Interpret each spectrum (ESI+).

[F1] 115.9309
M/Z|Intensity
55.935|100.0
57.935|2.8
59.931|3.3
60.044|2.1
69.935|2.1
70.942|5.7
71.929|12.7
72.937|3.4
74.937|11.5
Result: Reads as inorganic or metal-containing ion. Estimated probability 0.80. tR 0.5 min.

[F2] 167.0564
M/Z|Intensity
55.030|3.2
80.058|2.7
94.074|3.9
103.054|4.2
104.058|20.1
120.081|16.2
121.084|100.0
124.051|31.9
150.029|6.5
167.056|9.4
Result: Ion formula C6H7N4O2+; adduct and structure open. A better scan would help confirm this. Much of the strong signal is not assigned to this ion. tR 3.4 min.

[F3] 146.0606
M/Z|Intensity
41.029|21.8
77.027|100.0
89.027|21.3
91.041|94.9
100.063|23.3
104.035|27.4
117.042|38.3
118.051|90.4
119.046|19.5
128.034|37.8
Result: Unassigned. tR 3.4 min.

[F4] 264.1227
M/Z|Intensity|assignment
91.054|53.9|C7H7+ (C7H11NO4 lost)
105.071|41.8|
120.081|45.3|C8H10N+ (C6H8O4 lost)
132.081|80.6|C9H10N+ (C5H8O4 lost)
134.020|97.3|
134.094|43.4|
144.080|70.8|C10H10N+ (C4H8O4 lost)
162.092|55.2|C10H12NO+ (C4H6O3 lost)
246.071|58.5|
264.122|100.0|C14H18NO4+ precursor
Result: Ion formula probably C14H18NO4+. Estimated probability 0.66. tR 3.9 min.

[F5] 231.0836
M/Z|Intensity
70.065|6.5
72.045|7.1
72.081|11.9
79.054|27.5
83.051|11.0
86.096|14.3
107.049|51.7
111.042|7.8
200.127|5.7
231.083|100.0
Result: Low-mass fragments fit 79.054 C6H7+, 72.081 C4H10N+, 72.045 C3H6NO+, 70.065 C4H8N+. tR 4.0 min.

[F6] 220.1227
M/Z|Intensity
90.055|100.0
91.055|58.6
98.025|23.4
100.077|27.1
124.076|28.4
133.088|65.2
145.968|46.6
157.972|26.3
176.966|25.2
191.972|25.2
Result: Unassigned. tR 4.1 min.

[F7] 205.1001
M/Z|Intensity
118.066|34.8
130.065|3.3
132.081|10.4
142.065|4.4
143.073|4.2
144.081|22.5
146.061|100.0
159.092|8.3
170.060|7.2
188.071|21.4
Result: No confident match or formula. tR 4.3 min.

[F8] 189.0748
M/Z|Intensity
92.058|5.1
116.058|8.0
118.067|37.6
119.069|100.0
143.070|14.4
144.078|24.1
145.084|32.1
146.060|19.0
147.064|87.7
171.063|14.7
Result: Reads as siloxane background ion. Estimated probability 0.95. tR 4.3 min.

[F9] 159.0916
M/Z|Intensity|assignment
56.943|6.9|
105.071|2.8|
115.055|25.9|C9H7+ (CH4N2 lost)
117.058|29.9|C8H7N+•
118.065|3.2|
130.065|34.5|C9H8N+ (CH3N lost)
132.081|100.0|C9H10N+ (HCN lost)
142.065|40.1|C10H8N+ (NH3 lost)
143.072|2.5|
159.092|27.2|C10H11N2+ precursor
Result: Ion C10H11N2+, likely [M+H]+ of C10H10N2; structure open. Estimated probability 0.80. tR 4.4 min.

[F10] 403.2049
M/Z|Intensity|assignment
70.065|5.8|C4H8N+
158.092|6.1|C6H12N3O2+
175.118|23.1|C6H15N4O2+
212.067|4.0|
229.092|4.3|C8H13N4O4+ (C6H14N4O2 lost)
272.134|4.9|
352.125|6.1|
369.152|6.1|
386.178|17.4|C14H24N7O6+ (NH3 lost)
403.204|100.0|C14H27N8O6+ precursor
Result: Tentatively Asn-Asn-Arg, NC(=O)CC(N)C(=O)NC(CC(N)=O)C(=O)NC(CCCN=C(N)N)C(=O)O or a related isomer (C14H26N8O6, [M+H]+). Estimated probability 0.52. tR 4.5 min.
Chance of each structure for C14H26N8O6 [M+H]+: Asn-Asn-Arg, NC(=O)CC(N)C(=O)NC(CC(N)=O)C(=O)NC(CCCN=C(N)N)C(=O)O, p=0.47; other, p=0.53

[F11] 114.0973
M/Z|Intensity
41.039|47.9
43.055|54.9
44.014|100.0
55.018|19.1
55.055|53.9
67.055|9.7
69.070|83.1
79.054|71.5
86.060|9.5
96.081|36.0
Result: Unknown. tR 4.8 min.

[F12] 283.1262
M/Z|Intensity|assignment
83.014|20.7|
89.059|18.4|C4H9O2+ (C7H11N2NaO3 lost)
112.085|19.9|
125.019|17.8|
152.032|100.0|C5H7NNaO3+ (C6H13NO2 lost)
154.084|57.7|C6H13NNaO2+ (C5H7NO3 lost)
220.093|15.6|C10H15NNaO3+ (CH5NO2 lost)
236.979|20.9|
238.105|41.7|C10H17NNaO4+ (CH3NO lost)
283.125|62.3|C11H20N2NaO5+ precursor
Result: Ion formula probably C11H20N2NaO5+. Estimated probability 0.80. tR 4.9 min.
Chance of each structure for C11H20N2O5 [M+Na]+: gamma-Glutamylleucine, CC(C)CC(NC(=O)CCC(N)C(=O)O)C(=O)O, p=0.10; gamma-Glu-Ile, CCC(C)C(NC(=O)CCC(N)C(=O)O)C(=O)O, p=0.04; other, p=0.86

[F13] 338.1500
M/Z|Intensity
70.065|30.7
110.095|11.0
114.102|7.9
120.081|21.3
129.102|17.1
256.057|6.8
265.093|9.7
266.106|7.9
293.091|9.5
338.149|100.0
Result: Ion formula probably C19H20N3O3+. tR 5.5 min.

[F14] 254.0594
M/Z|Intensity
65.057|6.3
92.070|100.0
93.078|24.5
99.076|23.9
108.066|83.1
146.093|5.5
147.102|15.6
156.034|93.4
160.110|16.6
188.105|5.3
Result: Ion formula C10H12N3O3S+; adduct and structure open. A better scan would help confirm this. tR 5.6 min.

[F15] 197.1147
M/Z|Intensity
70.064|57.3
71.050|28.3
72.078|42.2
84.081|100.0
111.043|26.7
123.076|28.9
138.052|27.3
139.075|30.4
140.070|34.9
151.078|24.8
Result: Not annotated. tR 6.0 min.

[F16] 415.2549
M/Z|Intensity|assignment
45.034|69.5|C2H5O+
87.044|5.8|C4H7O2+
89.059|100.0|C4H9O2+
133.085|43.2|C6H13O3+
134.089|3.4|
177.111|9.0|C8H17O4+
Result: Tentatively Nonaethylene glycol, OCCOCCOCCOCCOCCOCCOCCOCCOCCO or a related isomer (C18H38O10, [M+H]+). Estimated probability 0.65. tR 6.2 min.
Chance of each structure for C18H38O10 [M+H]+: Nonaethylene glycol, OCCOCCOCCOCCOCCOCCOCCOCCOCCO, p=0.36; other, p=0.64

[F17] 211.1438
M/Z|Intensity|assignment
43.019|8.7|
67.055|8.3|C5H7+ (C6H12N2O2 lost)
70.065|100.0|C4H8N+ (C7H11NO2 lost)
72.044|17.3|C3H6NO+ (C8H13NO lost)
82.959|12.3|
86.096|25.7|C5H12N+ (C6H7NO2 lost)
93.070|10.7|C7H9+ (C4H10N2O2 lost)
151.114|8.9|
194.118|9.8|C11H16NO2+ (NH3 lost)
211.143|43.8|C11H19N2O2+ precursor
Result: Tentatively Cyclo(proline-leucine), CC(C)CC1NC(=O)C2CCCN2C1=O or a related isomer (C11H18N2O2, [M+H]+). Estimated probability 0.58. tR 6.4 min.
Chance of each structure for C11H18N2O2 [M+H]+: Cyclo(proline-leucine), CC(C)CC1NC(=O)C2CCCN2C1=O, p=0.58; other, p=0.42

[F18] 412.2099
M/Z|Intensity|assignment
60.081|3.3|
70.065|6.0|C4H8N+
86.098|7.8|
104.107|79.7|C5H14NO+
110.071|5.2|
125.000|3.1|
184.072|100.0|C5H15NO4P+
229.152|5.7|
394.199|11.9|C17H33NO7P+ (H2O lost)
412.207|30.4|C17H35NO8P+ precursor
Result: A weak lead: LPC 9:1;O, C17H34NO8P, [M+H]+. Estimated probability 0.94. tR 6.4 min.

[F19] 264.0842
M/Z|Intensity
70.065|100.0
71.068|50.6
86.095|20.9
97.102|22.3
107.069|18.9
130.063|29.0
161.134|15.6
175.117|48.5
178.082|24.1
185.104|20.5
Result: Low-mass fragments fit 97.102 C7H13+, 70.065 C4H8N+. tR 6.4 min.

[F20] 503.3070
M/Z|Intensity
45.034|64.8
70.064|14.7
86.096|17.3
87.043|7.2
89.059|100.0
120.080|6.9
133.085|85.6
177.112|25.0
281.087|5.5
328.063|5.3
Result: Low-mass fragments fit 120.080 C8H10N+, 89.059 C4H9O2+, 87.043 C4H7O2+, 86.096 C5H12N+, 70.064 C4H8N+, 45.034 C2H5O+. tR 6.8 min.

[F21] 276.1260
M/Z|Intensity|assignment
86.007|62.3|C3H4NS+ (C9H18O4 lost)
86.096|32.2|C5H12N+ (C7H10O4S lost)
86.990|37.3|C3H3OS+ (C9H19NO3 lost)
93.070|100.0|C7H9+ (C5H13NO4S lost)
109.100|77.0|C8H13+ (C4H9NO4S lost)
132.010|43.9|C4H6NO2S+ (C8H16O2 lost)
151.056|34.1|
154.121|90.4|
212.110|65.0|C11H18NOS+ (CH2O2 + H2O lost)
276.122|40.1|
Result: Ion formula probably C12H22NO4S+. Estimated probability 0.52. tR 6.8 min.
Chance of each structure for C12H21NO4S [M+H]+: 2-(7-carboxyheptyl)-1,3-thiazolidine-4-carboxylic acid, O=C(O)CCCCCCCC1NC(C(=O)O)CS1, p=0.34; other, p=0.66

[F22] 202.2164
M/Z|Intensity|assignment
55.054|6.4|C4H7+ (C8H21NO lost)
71.957|7.9|
86.096|22.0|C5H12N+ (C7H16O lost)
100.112|40.8|C6H14N+ (C6H14O lost)
115.047|7.8|
142.159|100.0|C9H20N+ (C3H8O lost)
146.150|6.6|
161.009|8.1|
184.132|7.2|
184.203|7.4|
Result: Ion C12H28NO+, likely [M+H]+ of C12H27NO; structure open. Estimated probability 0.89. tR 6.9 min.

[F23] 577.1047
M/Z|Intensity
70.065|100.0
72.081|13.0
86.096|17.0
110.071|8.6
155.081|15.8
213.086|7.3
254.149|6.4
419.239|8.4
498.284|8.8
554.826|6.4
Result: Low-mass fragments fit 110.071 C5H8N3+, 86.096 C5H12N+, 72.081 C4H10N+, 70.065 C4H8N+. tR 6.9 min.

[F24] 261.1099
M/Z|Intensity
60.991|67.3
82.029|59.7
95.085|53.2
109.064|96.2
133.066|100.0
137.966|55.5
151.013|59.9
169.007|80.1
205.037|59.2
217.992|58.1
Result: Low-mass fragments fit 95.085 C7H11+, 82.029 C4H4NO+. tR 6.9 min.

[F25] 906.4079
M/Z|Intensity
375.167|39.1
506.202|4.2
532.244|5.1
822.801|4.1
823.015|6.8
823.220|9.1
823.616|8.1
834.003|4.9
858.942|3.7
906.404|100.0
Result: Ion formula probably C37H64N9O13S2+. Estimated probability 0.63. tR 6.9 min.
Chance of each structure for C37H63N9O13S2 [M+H]+: CSCCC(NC(=O)C(CCC(N)=O)NC(=O)C1CCCN1C(=O)C(CCSC)NC(=O)C(CC(=O)O)NC(=O)C(NC(=O)C(CC(C)C)NC(=O)C(C)N)C(C)O)C(=O)O, p=0.23; other, p=0.77

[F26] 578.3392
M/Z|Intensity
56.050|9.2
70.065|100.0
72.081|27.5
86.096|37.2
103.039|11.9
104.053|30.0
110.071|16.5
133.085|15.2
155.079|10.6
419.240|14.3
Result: Low-mass fragments fit 103.039 C4H7O3+, 86.096 C5H12N+, 72.081 C4H10N+, 70.065 C4H8N+, 56.050 C3H6N+. tR 6.9 min.

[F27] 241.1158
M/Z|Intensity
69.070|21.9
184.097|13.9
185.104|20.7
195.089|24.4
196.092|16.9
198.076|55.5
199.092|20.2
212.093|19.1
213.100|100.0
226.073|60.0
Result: Low-mass fragments fit 69.070 C5H9+. tR 7.1 min.

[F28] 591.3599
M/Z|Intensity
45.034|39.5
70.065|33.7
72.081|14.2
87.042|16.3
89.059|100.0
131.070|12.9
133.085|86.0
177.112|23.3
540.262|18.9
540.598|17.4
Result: Low-mass fragments fit 89.059 C4H9O2+, 72.081 C4H10N+, 70.065 C4H8N+, 45.034 C2H5O+. tR 7.1 min.

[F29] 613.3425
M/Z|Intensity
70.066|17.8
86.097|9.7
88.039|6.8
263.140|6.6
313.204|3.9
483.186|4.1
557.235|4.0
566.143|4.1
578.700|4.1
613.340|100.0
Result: Low-mass fragments fit 88.039 C3H6NO2+, 86.097 C5H12N+, 70.066 C4H8N+. tR 7.2 min.

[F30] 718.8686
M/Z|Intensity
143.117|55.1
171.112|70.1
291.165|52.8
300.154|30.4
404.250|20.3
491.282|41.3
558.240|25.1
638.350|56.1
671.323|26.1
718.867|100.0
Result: No confident match or formula. tR 7.5 min.

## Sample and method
Organism or sample type: Homo sapiens
Acquired on: 6545 Q-TOF LC/MS
Dataset: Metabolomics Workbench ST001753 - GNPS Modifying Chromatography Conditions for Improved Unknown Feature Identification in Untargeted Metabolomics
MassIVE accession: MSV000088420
